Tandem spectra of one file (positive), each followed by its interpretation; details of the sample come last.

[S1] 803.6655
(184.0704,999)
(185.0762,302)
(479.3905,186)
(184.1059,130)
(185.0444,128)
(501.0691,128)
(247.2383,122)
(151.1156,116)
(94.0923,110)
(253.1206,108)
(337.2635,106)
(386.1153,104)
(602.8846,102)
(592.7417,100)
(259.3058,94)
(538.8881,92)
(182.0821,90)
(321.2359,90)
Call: Ion formula probably C45H92N2O7P+. It comes off at 365 s.

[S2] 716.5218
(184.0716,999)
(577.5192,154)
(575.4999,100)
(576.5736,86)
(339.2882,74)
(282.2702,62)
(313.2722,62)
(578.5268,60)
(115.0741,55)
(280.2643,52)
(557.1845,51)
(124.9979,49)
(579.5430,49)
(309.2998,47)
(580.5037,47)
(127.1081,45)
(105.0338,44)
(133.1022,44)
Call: Ion formula probably C39H75NO8P+. It comes off at 510 s.

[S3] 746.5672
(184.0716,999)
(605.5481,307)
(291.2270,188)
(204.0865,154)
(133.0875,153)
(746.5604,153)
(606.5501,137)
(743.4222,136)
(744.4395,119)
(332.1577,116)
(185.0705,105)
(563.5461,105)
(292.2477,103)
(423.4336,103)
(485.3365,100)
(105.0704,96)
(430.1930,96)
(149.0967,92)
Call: Ion formula probably C41H81NO8P+. It comes off at 401 s.

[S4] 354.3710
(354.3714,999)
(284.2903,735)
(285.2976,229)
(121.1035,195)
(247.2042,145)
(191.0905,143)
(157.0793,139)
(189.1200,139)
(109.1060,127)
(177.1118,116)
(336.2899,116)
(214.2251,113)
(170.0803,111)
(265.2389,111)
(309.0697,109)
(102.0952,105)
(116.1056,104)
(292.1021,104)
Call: Ion formula probably C23H48NO+. A better scan would help confirm this. Much of the strong signal is not assigned to this ion. It comes off at 568 s.

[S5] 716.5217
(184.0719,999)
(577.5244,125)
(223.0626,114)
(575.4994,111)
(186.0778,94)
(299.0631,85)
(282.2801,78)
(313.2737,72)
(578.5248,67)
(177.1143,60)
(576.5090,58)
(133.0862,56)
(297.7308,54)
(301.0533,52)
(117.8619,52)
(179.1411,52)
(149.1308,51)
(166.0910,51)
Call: Ion formula C39H75NO8P+; adduct and structure open. It comes off at 539 s.

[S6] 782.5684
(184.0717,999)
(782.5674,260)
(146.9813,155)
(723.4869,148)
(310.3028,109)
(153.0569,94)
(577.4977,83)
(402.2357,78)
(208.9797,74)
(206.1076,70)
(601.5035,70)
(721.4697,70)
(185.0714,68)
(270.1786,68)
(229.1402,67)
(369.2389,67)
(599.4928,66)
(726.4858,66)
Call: Ion formula probably C44H81NO8P+. It comes off at 487 s.

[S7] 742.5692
(184.0734,999)
(605.5558,198)
(308.2982,141)
(551.5043,141) C35H67O4+
(185.0743,140)
(683.4962,138)
(604.5192,119)
(391.1038,114)
(167.0530,113)
(150.0425,108)
(682.4966,106) C39H71O7P+•
(369.3623,105)
(339.2856,101)
(405.3356,101) C26H45O3+
(343.2659,100)
(191.1069,98) C12H15O2+
(416.2291,98)
(742.5755,98) precursor
Call: Tentatively the lipid PC O-34:3 (C42H80NO7P, [M+H]+). It comes off at 570 s.

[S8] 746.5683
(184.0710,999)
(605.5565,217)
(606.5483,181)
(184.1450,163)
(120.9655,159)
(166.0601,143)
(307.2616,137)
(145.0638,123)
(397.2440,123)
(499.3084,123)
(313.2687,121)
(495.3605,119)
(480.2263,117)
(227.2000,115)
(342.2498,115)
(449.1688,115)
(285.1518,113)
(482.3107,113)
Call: Ion formula probably C41H81NO8P+. It comes off at 392 s.

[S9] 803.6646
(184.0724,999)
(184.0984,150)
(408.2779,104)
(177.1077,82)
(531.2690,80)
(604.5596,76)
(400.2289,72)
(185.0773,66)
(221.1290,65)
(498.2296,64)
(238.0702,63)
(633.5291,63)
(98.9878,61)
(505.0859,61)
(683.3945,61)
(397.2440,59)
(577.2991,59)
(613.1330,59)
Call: Ion formula probably C45H92N2O7P+. It comes off at 392 s.

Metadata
Mass spectrometer: maXis
Sample metadata: run type: blank
Study: Rapid Response CF94
Tags: Cystic Fibrosis
